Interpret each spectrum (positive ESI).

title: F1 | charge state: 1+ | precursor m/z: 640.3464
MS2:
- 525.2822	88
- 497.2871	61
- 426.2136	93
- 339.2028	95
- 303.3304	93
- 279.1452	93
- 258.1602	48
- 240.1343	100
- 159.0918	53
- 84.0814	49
Small ions: 159.0918 C10H11N2+, 84.0814 C5H10N+. Observed at 742 s.

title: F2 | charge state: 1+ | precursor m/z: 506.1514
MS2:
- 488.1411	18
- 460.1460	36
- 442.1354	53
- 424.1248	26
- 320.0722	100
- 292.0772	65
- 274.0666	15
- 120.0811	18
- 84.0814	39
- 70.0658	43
Losses from the precursor: H2O to 488.1411, CH2O2 to 460.1460, CH2O2 + H2O to 442.1354. Small ions: 120.0811 C8H10N+, 84.0814 C5H10N+, 70.0658 C4H8N+. Observed at 529 s.

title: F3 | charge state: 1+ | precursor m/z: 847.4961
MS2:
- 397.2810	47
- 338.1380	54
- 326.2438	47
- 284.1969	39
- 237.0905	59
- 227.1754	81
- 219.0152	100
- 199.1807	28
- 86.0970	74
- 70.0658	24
Small ions: 86.0970 C5H12N+, 70.0658 C4H8N+. Observed at 839 s.

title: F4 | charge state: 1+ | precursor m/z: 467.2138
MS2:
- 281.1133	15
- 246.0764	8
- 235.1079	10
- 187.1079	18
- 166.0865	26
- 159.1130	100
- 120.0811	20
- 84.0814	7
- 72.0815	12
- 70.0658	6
Ion C21H31N4O8+, likely [M+H]+ of C21H30N4O8; structure open. Confidence 0.78. Observed at 576 s.

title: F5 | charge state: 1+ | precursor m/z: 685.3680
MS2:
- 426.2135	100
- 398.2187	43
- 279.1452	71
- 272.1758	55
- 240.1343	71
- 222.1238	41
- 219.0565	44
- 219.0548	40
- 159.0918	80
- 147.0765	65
Tentative composition C33H49N8O8+. Confidence 0.53. Observed at 644 s.

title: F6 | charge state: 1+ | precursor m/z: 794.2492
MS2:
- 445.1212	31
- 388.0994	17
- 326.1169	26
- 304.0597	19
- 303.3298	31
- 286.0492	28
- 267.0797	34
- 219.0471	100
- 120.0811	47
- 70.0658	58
Small ions: 120.0811 C8H10N+, 70.0658 C4H8N+. Observed at 661 s.

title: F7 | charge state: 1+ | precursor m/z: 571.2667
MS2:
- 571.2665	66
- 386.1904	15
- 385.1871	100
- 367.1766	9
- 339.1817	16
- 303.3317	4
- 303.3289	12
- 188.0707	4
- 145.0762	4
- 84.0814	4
Tentative composition C31H35N6O5+. Confidence 0.58. Observed at 869 s.

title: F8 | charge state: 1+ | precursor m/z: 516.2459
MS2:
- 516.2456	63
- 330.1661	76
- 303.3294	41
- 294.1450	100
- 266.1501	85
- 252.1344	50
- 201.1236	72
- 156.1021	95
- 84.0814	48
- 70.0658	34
Small ions: 84.0814 C5H10N+, 70.0658 C4H8N+. Observed at 545 s.

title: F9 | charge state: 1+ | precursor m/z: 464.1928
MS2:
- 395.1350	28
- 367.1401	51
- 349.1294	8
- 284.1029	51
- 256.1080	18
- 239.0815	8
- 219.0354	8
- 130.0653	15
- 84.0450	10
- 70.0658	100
Small ions: 130.0653 C9H8N+, 84.0450 C4H6NO+, 70.0658 C4H8N+. Observed at 716 s.

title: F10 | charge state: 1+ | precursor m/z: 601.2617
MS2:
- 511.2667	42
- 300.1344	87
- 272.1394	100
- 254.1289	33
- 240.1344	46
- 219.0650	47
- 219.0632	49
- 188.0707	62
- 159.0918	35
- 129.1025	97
Tentative composition C28H37N6O9+. This ion alone may not settle the call. Confidence 0.62. Observed at 585 s.

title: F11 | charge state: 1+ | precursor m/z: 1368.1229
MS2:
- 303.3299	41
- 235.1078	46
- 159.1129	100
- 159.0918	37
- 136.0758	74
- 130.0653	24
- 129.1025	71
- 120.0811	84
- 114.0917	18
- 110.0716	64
Small ions: 159.0918 C10H11N2+, 130.0653 C9H8N+, 129.1025 C6H13N2O+, 120.0811 C8H10N+, 110.0716 C5H8N3+. Observed at 1218 s.

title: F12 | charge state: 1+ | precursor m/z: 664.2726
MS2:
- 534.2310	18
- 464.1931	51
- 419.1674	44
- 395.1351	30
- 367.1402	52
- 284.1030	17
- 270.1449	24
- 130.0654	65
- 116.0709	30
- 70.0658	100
Tentative composition C32H38N7O9+. This ion alone may not settle the call. Confidence 0.89. Observed at 707 s.

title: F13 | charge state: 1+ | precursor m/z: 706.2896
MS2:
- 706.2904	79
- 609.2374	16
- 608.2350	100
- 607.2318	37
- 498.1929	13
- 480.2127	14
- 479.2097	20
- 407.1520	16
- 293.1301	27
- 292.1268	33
Unassigned. Observed at 718 s.

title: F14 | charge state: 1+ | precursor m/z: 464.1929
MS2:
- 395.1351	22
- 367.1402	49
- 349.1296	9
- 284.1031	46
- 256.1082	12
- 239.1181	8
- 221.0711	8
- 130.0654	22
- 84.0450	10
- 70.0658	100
Small ions: 130.0654 C9H8N+, 84.0450 C4H6NO+, 70.0658 C4H8N+. Observed at 605 s.

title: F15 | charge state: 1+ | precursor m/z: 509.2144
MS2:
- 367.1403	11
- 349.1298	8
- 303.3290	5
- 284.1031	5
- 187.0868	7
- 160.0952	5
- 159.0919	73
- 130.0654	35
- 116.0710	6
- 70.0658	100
Ion C25H29N6O6+, likely [M+H]+ of C25H28N6O6; structure open. Confidence 0.81. Observed at 701 s.

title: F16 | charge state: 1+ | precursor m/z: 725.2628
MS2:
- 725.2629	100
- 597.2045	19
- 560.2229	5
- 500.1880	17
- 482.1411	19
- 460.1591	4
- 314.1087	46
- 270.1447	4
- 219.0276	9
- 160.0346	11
No annotation. Observed at 723 s.

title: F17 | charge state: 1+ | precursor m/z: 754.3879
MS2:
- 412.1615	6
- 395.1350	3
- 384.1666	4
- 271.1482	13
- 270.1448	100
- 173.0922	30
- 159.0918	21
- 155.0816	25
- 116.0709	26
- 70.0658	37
Tentative composition C36H52N9O9+. Confidence 0.76. Observed at 722 s.

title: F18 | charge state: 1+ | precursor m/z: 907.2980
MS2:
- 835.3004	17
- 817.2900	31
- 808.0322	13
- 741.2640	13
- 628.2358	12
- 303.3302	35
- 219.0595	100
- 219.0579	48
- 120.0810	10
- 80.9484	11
Small ions: 120.0810 C8H10N+. Observed at 617 s.

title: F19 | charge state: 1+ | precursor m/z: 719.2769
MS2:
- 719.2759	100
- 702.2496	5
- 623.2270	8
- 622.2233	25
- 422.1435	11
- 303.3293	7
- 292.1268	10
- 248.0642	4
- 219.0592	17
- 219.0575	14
Ion C32H40N8NaO10+, likely [M+Na]+ of C32H40N8O10; structure open. Class: Polypeptides. This ion alone may not settle the call. Confidence 0.86. Observed at 545 s.

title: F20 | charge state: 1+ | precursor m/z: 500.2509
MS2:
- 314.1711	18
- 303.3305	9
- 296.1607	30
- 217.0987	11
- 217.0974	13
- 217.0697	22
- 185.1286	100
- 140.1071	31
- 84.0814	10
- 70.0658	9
Small ions: 84.0814 C5H10N+, 70.0658 C4H8N+. Observed at 549 s.

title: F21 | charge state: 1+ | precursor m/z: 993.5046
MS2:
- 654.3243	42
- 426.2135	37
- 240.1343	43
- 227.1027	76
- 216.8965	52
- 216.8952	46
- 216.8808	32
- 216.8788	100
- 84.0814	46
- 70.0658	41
Small ions: 84.0814 C5H10N+, 70.0658 C4H8N+. Observed at 955 s.

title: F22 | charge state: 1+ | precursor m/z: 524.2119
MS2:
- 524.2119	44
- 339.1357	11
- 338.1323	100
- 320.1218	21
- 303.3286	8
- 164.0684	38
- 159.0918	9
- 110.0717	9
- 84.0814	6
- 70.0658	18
Tentative composition C24H31N5NaO7+. Confidence 0.88. Observed at 534 s.

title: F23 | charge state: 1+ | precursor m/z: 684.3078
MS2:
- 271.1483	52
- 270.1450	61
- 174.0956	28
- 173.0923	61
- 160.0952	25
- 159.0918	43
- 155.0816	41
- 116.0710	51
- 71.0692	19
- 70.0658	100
Small ions: 173.0923 C7H13N2O3+, 159.0918 C10H11N2+, 116.0710 C5H10NO2+, 70.0658 C4H8N+. Observed at 696 s.

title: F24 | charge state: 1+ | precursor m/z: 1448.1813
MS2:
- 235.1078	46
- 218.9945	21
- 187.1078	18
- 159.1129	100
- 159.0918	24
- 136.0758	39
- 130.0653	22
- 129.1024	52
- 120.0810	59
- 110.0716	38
Small ions: 159.0918 C10H11N2+, 130.0653 C9H8N+, 120.0810 C8H10N+, 110.0716 C5H8N3+. Observed at 1216 s.

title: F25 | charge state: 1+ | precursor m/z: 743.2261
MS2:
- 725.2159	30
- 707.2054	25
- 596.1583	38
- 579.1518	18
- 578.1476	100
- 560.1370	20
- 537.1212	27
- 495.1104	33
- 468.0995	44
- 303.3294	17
Losses from the precursor: H2O to 725.2159, 2 H2O to 707.2054. Observed at 705 s.

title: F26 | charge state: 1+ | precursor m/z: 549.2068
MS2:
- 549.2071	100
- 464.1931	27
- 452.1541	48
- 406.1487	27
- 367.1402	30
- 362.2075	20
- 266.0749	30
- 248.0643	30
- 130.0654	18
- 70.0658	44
Tentative composition C25H30N6NaO7+. Confidence 0.56. Observed at 694 s.

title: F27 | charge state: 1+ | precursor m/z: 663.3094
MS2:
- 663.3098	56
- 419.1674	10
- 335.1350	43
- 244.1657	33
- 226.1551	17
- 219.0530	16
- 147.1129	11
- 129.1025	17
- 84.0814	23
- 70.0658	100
Small ions: 147.1129 C6H15N2O2+, 129.1025 C6H13N2O+, 84.0814 C5H10N+, 70.0658 C4H8N+. Formula candidates: C28H47N4O14+, score 0.20. Observed at 604 s.

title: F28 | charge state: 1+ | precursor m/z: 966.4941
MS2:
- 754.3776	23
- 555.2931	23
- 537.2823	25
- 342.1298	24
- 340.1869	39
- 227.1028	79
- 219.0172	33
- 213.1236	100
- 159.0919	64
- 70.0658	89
Small ions: 159.0919 C10H11N2+, 70.0658 C4H8N+. Observed at 909 s.

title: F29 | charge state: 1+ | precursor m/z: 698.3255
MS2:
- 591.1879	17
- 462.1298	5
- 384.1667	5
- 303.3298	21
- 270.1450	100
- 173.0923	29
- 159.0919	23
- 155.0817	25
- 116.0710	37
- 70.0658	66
Tentative composition C32H44N9O9+. Confidence 0.52. Observed at 700 s.

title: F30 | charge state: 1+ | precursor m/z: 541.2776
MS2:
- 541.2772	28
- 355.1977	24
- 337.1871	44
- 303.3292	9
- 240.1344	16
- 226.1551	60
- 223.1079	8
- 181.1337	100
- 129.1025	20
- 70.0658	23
Tentative composition C27H37N6O6+. Confidence 0.60. Observed at 561 s.

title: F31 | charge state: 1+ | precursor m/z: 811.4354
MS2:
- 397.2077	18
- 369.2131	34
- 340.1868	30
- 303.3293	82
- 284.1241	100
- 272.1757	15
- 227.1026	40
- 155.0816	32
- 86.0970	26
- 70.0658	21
Small ions: 86.0970 C5H12N+, 70.0658 C4H8N+. Observed at 994 s.

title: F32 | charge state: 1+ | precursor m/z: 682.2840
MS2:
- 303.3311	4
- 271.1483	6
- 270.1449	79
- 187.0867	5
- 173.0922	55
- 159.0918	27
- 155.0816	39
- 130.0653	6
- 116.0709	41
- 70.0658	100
Small ions: 173.0922 C7H13N2O3+, 159.0918 C10H11N2+, 130.0653 C9H8N+, 116.0709 C5H10NO2+, 70.0658 C4H8N+. Observed at 738 s.

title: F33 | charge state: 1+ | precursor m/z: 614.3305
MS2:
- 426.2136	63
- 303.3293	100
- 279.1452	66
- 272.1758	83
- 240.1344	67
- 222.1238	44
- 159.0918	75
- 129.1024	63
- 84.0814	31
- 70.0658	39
Tentative composition C30H44N7O7+. Confidence 0.58. Observed at 666 s.

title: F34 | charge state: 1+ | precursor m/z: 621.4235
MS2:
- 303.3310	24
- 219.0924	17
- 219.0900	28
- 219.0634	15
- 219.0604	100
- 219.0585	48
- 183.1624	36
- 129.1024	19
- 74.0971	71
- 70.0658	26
Small ions: 74.0971 C4H12N+, 70.0658 C4H8N+. Observed at 548 s.

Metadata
Organism or sample type: Vipera
Instrument: Q Exactive HF
Study design: Top-down proteomics of venoms from twelve Turkish viper species. Each venom was analysed native and after reduction with TCEP to characterise venom proteoforms including disulfide-bonded ones.
Preparation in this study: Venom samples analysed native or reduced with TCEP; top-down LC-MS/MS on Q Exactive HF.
Treatment: native (not reduced)
Material: venom
Project: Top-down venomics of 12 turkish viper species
Keywords: Venom, Top-down proteomics, Top-down venomics
Repository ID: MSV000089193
